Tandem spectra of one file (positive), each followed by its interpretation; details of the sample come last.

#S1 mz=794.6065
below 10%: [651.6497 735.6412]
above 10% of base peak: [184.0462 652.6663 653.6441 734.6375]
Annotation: Best ion formula, uncertain: C46H85NO7P+. This scan alone may not settle the call. It comes off at 20.7 min.

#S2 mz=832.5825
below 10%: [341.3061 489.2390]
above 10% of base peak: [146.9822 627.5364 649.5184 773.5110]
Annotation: A weak lead: PC 38:4, C46H84NO8P, [M+Na]+. (p = 0.50). It comes off at 20.8 min.
Peaks:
- 146.9822 C2H5NaO4P+
- 341.3061 C21H41O3+
- 489.2390 C25H39NaO6P+
- 627.5364 C41H71O4+
- 773.5110 C43H75NaO8P+ (C3H9N lost)

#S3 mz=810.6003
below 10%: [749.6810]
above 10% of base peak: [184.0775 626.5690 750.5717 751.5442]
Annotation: Best ion formula, uncertain: C46H85NO8P+. This scan alone may not settle the call. It comes off at 20.8 min.

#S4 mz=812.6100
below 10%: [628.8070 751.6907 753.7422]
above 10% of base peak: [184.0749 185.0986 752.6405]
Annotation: Best ion formula, uncertain: C46H85NO8P+. The selected precursor is its M+2 isotope peak. It comes off at 20.9 min.

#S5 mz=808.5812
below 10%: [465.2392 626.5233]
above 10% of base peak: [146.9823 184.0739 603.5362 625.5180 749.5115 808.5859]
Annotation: The ion is C44H84NNaO8P+. Class: Glycerophospholipids. (p = 0.95). It comes off at 21.0 min.
Peaks:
- 146.9823 C2H5NaO4P+
- 465.2392 C23H39NaO6P+
- 603.5362 C39H71O4+
- 749.5115 C41H75NaO8P+ (C3H9N lost)
- 808.5859 C44H84NNaO8P+ (precursor)

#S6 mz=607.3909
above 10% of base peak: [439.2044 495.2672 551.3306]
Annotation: C38H56O4P+; most likely C38H55O4P as [M+H]+. No structure assigned. Class: Organic phosphoric acids and derivatives. (p = 0.88). It comes off at 21.1 min.
Candidates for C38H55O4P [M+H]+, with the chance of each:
- CC(C)(C)c1ccc(OP(=O)(Oc2ccc(C(C)(C)C)cc2C(C)(C)C)Oc2ccc(C(C)(C)C)cc2C(C)(C)C)cc1 (in silico), p=16%
- (2-tert-butylphenyl) bis(2,4-ditert-butylphenyl) phosphate, CC(C)(C)c1ccc(OP(=O)(Oc2ccccc2C(C)(C)C)Oc2ccc(C(C)(C)C)cc2C(C)(C)C)c(C(C)(C)C)c1, p=4%
- other, p=80%
Peaks:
- 439.2044 C26H32O4P+
- 495.2672 C30H40O4P+
- 551.3306 C34H48O4P+ (C4H8 lost)

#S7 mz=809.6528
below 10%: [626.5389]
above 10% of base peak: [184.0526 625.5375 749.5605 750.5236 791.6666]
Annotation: Best ion formula, uncertain: C47H90N2O6P+. This scan alone may not settle the call. Much of the strong signal is not assigned to this ion. It comes off at 21.1 min.

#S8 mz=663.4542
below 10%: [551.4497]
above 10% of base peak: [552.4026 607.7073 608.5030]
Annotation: The ion is C42H64O4P+. This scan alone may not settle the call. Much of the strong signal is not assigned to this ion. It comes off at 21.3 min.

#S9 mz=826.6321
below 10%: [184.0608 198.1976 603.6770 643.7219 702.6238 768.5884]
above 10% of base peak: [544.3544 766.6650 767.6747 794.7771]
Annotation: The ion is C47H89NO8P+. This scan alone may not settle the call. Much of the strong signal is not assigned to this ion. It comes off at 21.3 min.

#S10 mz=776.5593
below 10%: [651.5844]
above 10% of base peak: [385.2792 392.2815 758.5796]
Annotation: Best ion formula, uncertain: C45H79NO7P+. (p = 0.78). It comes off at 21.5 min.
Peaks:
- 392.2815 C23H38NO4+

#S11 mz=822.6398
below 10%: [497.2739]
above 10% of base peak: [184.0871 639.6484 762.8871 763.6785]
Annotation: Best ion formula, uncertain: C48H89NO7P+. This scan alone may not settle the call. (p = 0.79). It comes off at 21.7 min.

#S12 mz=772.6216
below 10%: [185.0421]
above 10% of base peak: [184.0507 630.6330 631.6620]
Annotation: Best ion formula, uncertain: C44H87NO7P+. (p = 0.71). It comes off at 21.7 min.

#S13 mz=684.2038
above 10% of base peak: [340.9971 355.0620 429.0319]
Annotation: Likely siloxane background ion. This scan alone may not settle the call. (p = 0.93). It comes off at 21.8 min.

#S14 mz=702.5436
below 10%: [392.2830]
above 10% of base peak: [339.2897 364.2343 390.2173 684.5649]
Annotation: The ion is C39H77NO7P+. It comes off at 21.8 min.

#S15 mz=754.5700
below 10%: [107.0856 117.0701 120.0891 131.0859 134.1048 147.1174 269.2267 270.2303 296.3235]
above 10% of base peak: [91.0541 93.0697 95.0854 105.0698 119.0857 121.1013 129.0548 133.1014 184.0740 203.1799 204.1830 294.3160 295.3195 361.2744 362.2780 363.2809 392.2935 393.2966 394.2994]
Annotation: Fragments with one fitting formula: 147.1174 C11H15+, 133.1014 C10H13+, 131.0859 C10H11+, 129.0548 C6H9O3+, 121.1013 C9H13+, 119.0857 C9H11+, 117.0701 C9H9+, 107.0856 C8H11+, 105.0698 C8H9+, 95.0854 C7H11+, 93.0697 C7H9+, 91.0541 C7H7+. It comes off at 21.9 min.

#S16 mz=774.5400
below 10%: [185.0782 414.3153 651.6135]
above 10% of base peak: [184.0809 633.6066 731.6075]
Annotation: The ion is C43H78NNaO7P+. Another ion of the same compound would help confirm this. Much of the strong signal is not assigned to this ion. It comes off at 21.9 min.

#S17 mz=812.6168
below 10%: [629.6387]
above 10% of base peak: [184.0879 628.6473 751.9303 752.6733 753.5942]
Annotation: Best ion formula, uncertain: C46H87NO8P+. This scan alone may not settle the call. Much of the strong signal is not assigned to this ion. It comes off at 21.9 min.

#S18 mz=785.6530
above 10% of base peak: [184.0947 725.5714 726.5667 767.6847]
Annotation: Best ion formula, uncertain: C45H90N2O6P+. It comes off at 21.9 min.

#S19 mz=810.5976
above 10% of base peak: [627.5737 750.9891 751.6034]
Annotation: Best ion formula, uncertain: C44H86NNaO8P+. This scan alone may not settle the call. It comes off at 22.0 min.

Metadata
Species: Homo sapiens
Mass spectrometer: LTQ Velos ETD
Sample: method: LC-MS/MS lipidomics, positive mode; material: blood plasma
Dataset: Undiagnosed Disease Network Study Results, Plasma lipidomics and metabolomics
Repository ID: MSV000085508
